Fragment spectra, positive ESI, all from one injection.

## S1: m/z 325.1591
55.0545 [2] <C4H7+>
67.0542 [2] <C5H7+>
81.0698 [4] <C6H9+>
93.0697 [2] <C7H9+>
121.1010 [7]
123.1165 [4]
137.0357 [2]
139.0512 [4]
149.0959 [4]
153.0910 [2]
167.1064 [5]
185.1170 [3]
207.0648 [6]
213.0954 [4] <C6H14N4NaO3+>
214.0987 [2]
225.0758 [2]
240.9788 [2]
255.0537 [2]
256.0572 [2]
257.0463 [4]
259.0845 [3]
273.0661 [2]
283.0780 [2]
285.0414 [11]
293.1328 [17] <C10H18N6NaO3+ (CH4O lost)>
302.0428 [5]
304.1376 [2]
325.1590 [100] <C11H22N6NaO4+ (precursor)>
Annotation?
Tentatively COCN(COC)c1nc(N)nc(N(COC)COC)n1 or a related isomer (C11H22N6O4, [M+Na]+). This ion alone may not settle the call. Estimated probability 0.60. RT 179 s.

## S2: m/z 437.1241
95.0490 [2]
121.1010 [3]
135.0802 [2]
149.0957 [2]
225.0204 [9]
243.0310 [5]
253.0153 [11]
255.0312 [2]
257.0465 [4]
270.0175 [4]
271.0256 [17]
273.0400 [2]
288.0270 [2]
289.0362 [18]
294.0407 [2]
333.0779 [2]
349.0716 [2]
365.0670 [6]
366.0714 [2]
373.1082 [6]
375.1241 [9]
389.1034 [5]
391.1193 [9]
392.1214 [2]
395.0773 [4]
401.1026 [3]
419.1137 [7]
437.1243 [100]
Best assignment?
Tentative formulas, best first: C25H17N4O4+ 0.29. Neutral losses: H2O to 419.1137, C3H6 to 395.0773, CH2O2 to 391.1193, CH2O2 + H2O to 373.1082. Low-mass fragments fit 149.0957 C10H13O+, 135.0802 C9H11O+, 121.1010 C9H13+, 95.0490 C6H7O+. RT 179 s.

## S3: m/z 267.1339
69.0698 [5] <C5H9+>
71.0490 [12] <C4H7O+>
81.0697 [10] <C6H9+>
89.0595 [18] <C4H9O2+>
95.0853 [8] <C7H11+>
116.1069 [6] <C6H14NO+>
119.0857 [5] <C9H11+>
121.1011 [5] <C9H13+>
123.0802 [7] <C8H11O+>
123.1166 [8] <C9H15+>
135.0800 [6] <C9H11O+>
136.0618 [8]
137.0231 [15] <C7H5O3+>
139.0389 [8] <C7H7O3+>
157.0494 [6] <C7H9O4+>
162.0545 [96] <C9H8NO2+>
163.0360 [11]
199.0964 [6] <C10H15O4+ (C3H4N2 lost)>
208.0950 [6]
225.1089 [26]
226.1121 [6]
232.0963 [60] <C13H14NO3+ (H2O + NH3 lost)>
248.1296 [6]
249.0754 [10]
249.1482 [6]
250.1068 [100] <C13H16NO4+ (NH3 lost)>
250.1441 [5]
251.1098 [7]
What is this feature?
Likely formula C13H15NO4 ([M+NH4]+, ion C13H19N2O4+). Estimated probability 0.86. RT 174 s.

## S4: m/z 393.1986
71.0854 [1] <C5H11+>
85.0646 [1] <C5H9O+>
95.0851 [1]
142.0861 [1]
149.0230 [3] <C8H5O3+>
150.0263 [2]
163.0837 [1] <C7H12N2NaO+>
207.1351 [15] <C11H20NaO2+>
208.1386 [1]
245.0961 [1]
251.1247 [5] <C12H20NaO4+>
274.1418 [1] <C14H21NNaO3+>
304.1510 [8] <C15H23NNaO4+ (C3H7NO2 lost)>
305.1556 [1]
306.1669 [1] <C15H25NNaO4+ (C3H5NO2 lost)>
322.1614 [8] <C15H25NNaO5+ (C3H5NO lost)>
323.1646 [1]
356.1450 [1]
363.1879 [2] <C17H28N2NaO5+ (CH2O lost)>
393.1985 [100] <C18H30N2NaO6+ (precursor)>
Annotation?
Best ion formula, uncertain: C18H30N2NaO6+. Estimated probability 0.82. RT 178 s.

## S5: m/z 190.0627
57.0337 [2] <C3H5O+>
57.0700 [6] <C4H9+>
70.0286 [1] <C3H4NO+>
81.0697 [1]
84.0806 [3] <C5H10N+>
86.0962 [2] <C5H12N+>
91.0539 [1]
93.0697 [2] <C7H9+ (CH4ClNO2 lost)>
98.0234 [7] <C4H4NO2+ (C4H9Cl lost)>
109.0646 [1] <C7H9O+ (CH4ClNO lost)>
112.0754 [2] <C6H10NO+ (C2H3ClO lost)>
116.9735 [7] <C4H2ClO2+ (C4H11N lost)>
117.0462 [1]
119.9843 [2] <C3H3ClNO2+ (C5H10 lost)>
121.0645 [1]
130.9892 [7] <C5H4ClO2+ (C3H9N lost)>
131.0851 [1]
134.0000 [24] <C4H5ClNO2+ (C4H8 lost)>
137.0597 [1]
145.0409 [2] <C7H10ClO+ (CH3NO lost)>
145.1009 [1]
149.0228 [1]
154.0858 [2] <C8H12NO2+ (HCl lost)>
163.0750 [1]
167.9764 [1]
172.0521 [1]
173.0359 [3] <C8H10ClO2+ (NH3 lost)>
190.0625 [100] <C8H13ClNO2+ (precursor)>
Best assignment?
Likely formula C8H12ClNO2 ([M+H]+, ion C8H13ClNO2+). Estimated probability 0.86. RT 179 s.

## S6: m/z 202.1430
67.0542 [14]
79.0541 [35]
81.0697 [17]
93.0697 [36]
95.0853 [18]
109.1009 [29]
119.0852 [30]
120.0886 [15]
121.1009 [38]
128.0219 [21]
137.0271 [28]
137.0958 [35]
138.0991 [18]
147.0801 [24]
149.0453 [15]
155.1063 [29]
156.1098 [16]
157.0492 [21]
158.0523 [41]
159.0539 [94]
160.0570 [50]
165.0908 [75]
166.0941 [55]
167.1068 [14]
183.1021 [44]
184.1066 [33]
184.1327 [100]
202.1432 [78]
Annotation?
Composition C10H20NO3+; not identified further. Much of the strong signal is not assigned to this ion. RT 173 s.

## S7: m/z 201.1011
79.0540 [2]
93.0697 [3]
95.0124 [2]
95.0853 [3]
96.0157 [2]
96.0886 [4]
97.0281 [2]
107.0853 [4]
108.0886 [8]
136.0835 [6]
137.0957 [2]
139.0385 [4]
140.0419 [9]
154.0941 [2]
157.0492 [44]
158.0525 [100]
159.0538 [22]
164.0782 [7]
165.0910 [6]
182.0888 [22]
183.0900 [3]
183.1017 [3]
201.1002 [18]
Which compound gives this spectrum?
Low-mass fragments fit 157.0492 C7H9O4+. RT 175 s.

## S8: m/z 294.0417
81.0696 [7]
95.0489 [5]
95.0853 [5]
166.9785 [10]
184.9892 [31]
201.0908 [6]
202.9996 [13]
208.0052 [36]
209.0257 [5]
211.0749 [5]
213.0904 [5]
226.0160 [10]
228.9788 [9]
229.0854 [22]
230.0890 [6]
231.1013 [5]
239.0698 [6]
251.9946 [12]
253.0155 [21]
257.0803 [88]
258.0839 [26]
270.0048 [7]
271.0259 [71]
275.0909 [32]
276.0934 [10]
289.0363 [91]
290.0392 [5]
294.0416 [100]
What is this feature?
Neutral losses: C3H6 to 251.9946. Low-mass fragments fit 95.0489 C6H7O+, 81.0696 C6H9+. RT 173 s.

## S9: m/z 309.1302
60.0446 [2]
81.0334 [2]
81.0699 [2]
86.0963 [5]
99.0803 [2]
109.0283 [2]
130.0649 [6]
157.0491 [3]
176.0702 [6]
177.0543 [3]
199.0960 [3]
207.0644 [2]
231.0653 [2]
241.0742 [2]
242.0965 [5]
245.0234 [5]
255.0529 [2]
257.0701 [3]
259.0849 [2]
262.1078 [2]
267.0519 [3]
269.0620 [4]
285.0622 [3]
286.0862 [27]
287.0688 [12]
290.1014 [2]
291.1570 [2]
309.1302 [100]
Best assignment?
Low-mass fragments fit 157.0491 C7H9O4+, 130.0649 C9H8N+, 109.0283 C6H5O2+, 99.0803 C6H11O+, 86.0963 C5H12N+, 81.0699 C6H9+, 81.0334 C5H5O+, 60.0446 C2H6NO+. Commonly read as 130.0649 (indole methylene), 86.0963 (leucine or isoleucine immonium), though other structures fit. RT 172 s.

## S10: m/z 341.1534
187.0699 [4]
217.0804 [75] <C6H11N5O4+•>
218.0832 [3]
249.1065 [99] <C8H14N6NaO2+ (C3H8O3 lost)>
250.1093 [6]
279.1169 [100] <C9H16N6NaO3+ (C2H6O2 lost)>
280.1196 [6]
293.1327 [6] <C10H18N6NaO3+ (CH4O2 lost)>
341.1517 [3] <C11H22N6NaO5+ (precursor)>
Identity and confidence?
Likely formula C11H22N6O5 ([M+Na]+, ion C11H22N6NaO5+). Estimated probability 0.77. RT 175 s.
Chance of each structure for C11H22N6O5 [M+Na]+: COCNc1nc(N(CO)COC)nc(N(CO)COC)n1: 0.20; COCN(CO)c1nc(NCO)nc(N(COC)COC)n1: 0.17; other: 0.63

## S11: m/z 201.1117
67.0542 [4] <C5H7+>
79.0541 [17] <C6H7+>
93.0697 [17] <C7H9+>
95.0853 [8] <C7H11+>
107.0853 [5] <C8H11+ (C2H6O4 lost)>
108.0886 [8]
109.1010 [14] <C8H13+ (C2H4O4 lost)>
116.0121 [7]
119.0853 [15] <C9H11+ (CH6O4 lost)>
121.0646 [5] <C8H9O+ (C2H8O3 lost)>
121.1009 [12] <C9H13+ (CH4O4 lost)>
122.1042 [5]
123.0438 [5] <C7H7O2+ (C3H10O2 lost)>
136.0836 [7]
137.0357 [14]
137.0958 [22] <C9H13O+ (CH2O2 + H2O lost)>
140.0418 [7]
147.0801 [14] <C10H11O+ (3 H2O lost)>
148.0334 [5]
155.1064 [19] <C9H15O2+ (CH2O2 lost)>
157.0492 [44] <C7H9O4+ (C3H8 lost)>
158.0526 [100]
159.0539 [22]
164.0784 [7]
165.0907 [51] <C10H13O2+ (2 H2O lost)>
182.0890 [20]
183.1019 [30] <C10H15O3+ (H2O lost)>
201.1121 [17] <C10H17O4+ (precursor)>
What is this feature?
Likely formula C10H16O4 ([M+H]+, ion C10H17O4+). Estimated probability 0.87. RT 172 s.

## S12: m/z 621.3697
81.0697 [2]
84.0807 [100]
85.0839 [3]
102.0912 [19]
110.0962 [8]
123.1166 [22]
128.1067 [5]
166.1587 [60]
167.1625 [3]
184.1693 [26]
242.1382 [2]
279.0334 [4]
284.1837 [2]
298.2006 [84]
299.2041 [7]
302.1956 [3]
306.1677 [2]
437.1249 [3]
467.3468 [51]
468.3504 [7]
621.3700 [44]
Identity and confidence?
Low-mass fragments fit 166.1587 C11H20N+, 123.1166 C9H15+, 110.0962 C7H12N+, 102.0912 C5H12NO+, 84.0807 C5H10N+. Commonly read as 84.0807 (lysine or pipecolate immonium), though other structures fit. RT 178 s.

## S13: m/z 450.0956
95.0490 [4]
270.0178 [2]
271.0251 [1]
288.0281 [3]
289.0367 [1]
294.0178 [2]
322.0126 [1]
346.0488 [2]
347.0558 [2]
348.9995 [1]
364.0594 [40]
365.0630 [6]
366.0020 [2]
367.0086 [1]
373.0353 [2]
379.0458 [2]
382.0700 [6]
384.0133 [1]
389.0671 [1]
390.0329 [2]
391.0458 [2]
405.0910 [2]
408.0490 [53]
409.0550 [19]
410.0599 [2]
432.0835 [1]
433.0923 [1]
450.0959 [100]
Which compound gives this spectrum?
Neutral losses: C3H6 to 408.0490. Low-mass fragments fit 95.0490 C6H7O+. RT 176 s.

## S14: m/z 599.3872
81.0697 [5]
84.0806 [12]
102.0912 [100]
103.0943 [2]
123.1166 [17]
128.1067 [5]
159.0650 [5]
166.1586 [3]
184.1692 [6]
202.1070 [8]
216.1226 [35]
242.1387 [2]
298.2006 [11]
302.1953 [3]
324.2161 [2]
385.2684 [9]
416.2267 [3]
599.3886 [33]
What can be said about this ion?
Tentative formulas, best first: C31H55N2O9+ 0.09. Low-mass fragments fit 159.0650 C7H11O4+, 128.1067 C7H14NO+, 123.1166 C9H15+, 102.0912 C5H12NO+, 84.0806 C5H10N+, 81.0697 C6H9+. RT 177 s.

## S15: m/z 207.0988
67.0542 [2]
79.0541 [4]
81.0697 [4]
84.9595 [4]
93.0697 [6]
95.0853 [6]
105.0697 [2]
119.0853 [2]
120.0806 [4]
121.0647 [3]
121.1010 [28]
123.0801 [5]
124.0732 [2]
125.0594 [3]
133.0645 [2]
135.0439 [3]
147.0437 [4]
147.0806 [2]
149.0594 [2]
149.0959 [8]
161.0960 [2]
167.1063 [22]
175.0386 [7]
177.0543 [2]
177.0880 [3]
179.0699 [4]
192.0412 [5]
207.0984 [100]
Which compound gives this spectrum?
Low-mass fragments fit 125.0594 C7H9O2+, 123.0801 C8H11O+, 121.1010 C9H13+, 95.0853 C7H11+, 93.0697 C7H9+, 81.0697 C6H9+, 79.0541 C6H7+, 67.0542 C5H7+. RT 181 s.

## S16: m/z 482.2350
81.0334 [2]
81.0697 [3]
84.0806 [100] <C5H10N+>
85.0839 [3]
110.0962 [7] <C7H12N+>
115.0385 [3]
123.1165 [28] <C9H15+>
145.0488 [2]
166.1587 [55] <C11H20N+>
167.1616 [4]
242.1386 [2]
298.2005 [99] <C16H28NO4+>
299.2038 [12]
328.2109 [50] <C17H30NO5+>
329.2136 [5]
408.1410 [2]
441.1199 [3]
Which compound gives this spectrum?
Likely formula C22H37NO9 ([M+Na]+, ion C22H37NNaO9+). This ion alone may not settle the call. Estimated probability 0.81. RT 182 s.

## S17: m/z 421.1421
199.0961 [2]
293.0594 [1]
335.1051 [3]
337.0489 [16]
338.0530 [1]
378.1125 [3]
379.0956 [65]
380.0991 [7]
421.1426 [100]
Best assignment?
Tentative formulas, best first: C20H25N2O6S+ 0.65. The first would be C20H24N2O6S as [M+H]+. Assuming C20H25N2O6S+: fragment formulas: 379.0956 C17H19N2O6S+, 337.0489 C14H13N2O6S+, 335.1051 C16H19N2O4S+. Neutral losses: C3H6 to 379.0956. RT 175 s.

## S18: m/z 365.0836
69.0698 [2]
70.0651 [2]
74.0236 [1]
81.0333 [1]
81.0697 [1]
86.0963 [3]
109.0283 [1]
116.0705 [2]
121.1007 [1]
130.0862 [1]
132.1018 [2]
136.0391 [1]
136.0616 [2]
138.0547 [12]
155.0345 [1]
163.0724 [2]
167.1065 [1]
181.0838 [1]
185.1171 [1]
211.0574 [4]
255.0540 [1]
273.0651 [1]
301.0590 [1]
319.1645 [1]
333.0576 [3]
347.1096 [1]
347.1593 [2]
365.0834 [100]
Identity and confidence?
Neutral losses: CH4O to 333.0576. Low-mass fragments fit 167.1065 C10H15O2+, 138.0547 C7H8NO2+, 136.0616 C5H6N5+, 132.1018 C6H14NO2+, 130.0862 C6H12NO2+, 121.1007 C9H13+, 116.0705 C5H10NO2+, 109.0283 C6H5O2+, 86.0963 C5H12N+, 81.0697 C6H9+, 81.0333 C5H5O+, 74.0236 C2H4NO2+, 70.0651 C4H8N+, 69.0698 C5H9+. Commonly read as 136.0616 (protonated adenine), 86.0963 (leucine or isoleucine immonium), though other structures fit. RT 181 s.

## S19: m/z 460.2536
81.0697 [14] <C6H9+>
84.0806 [12] <C5H10N+>
89.0595 [8] <C4H9O2+>
99.0438 [8] <C5H7O2+>
101.0232 [8] <C4H5O3+>
102.0911 [12] <C5H12NO+>
115.0388 [9] <C5H7O3+>
123.1166 [48] <C9H15+>
133.0857 [5] <C6H13O3+>
145.0492 [9] <C6H9O4+>
159.0649 [21] <C7H11O4+>
176.0915 [4] <C7H14NO4+>
189.0754 [16] <C8H13O5+>
206.1023 [4]
216.1226 [100] <C10H18NO4+>
217.1261 [7]
242.1382 [3]
246.1331 [93] <C11H20NO5+>
247.1364 [7]
272.0799 [8]
272.1480 [4]
391.1596 [3]
414.1082 [6]
419.1377 [4]
420.1694 [11]
437.1480 [3]
438.1793 [6]
460.2529 [76] <C22H38NO9+ (precursor)>
Best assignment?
Likely formula C22H37NO9 ([M+H]+, ion C22H38NO9+). Estimated probability 0.84. RT 181 s.
Chance of each structure for C22H37NO9 [M+H]+: COC(=O)CCC(=O)OC1CC(C)(C)N(CCOC(=O)CCC(=O)OCCO)C(C)(C)C1 (in silico): 0.20; other: 0.80

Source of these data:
Sample origin: Alternaria
Instrument: Q Exactive
Time: 3 weeks
Method: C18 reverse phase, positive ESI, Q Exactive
Material: fungal culture extract
Extract: ethyl acetate
Study: Chemical and Genetic Fungal Diversity
MassIVE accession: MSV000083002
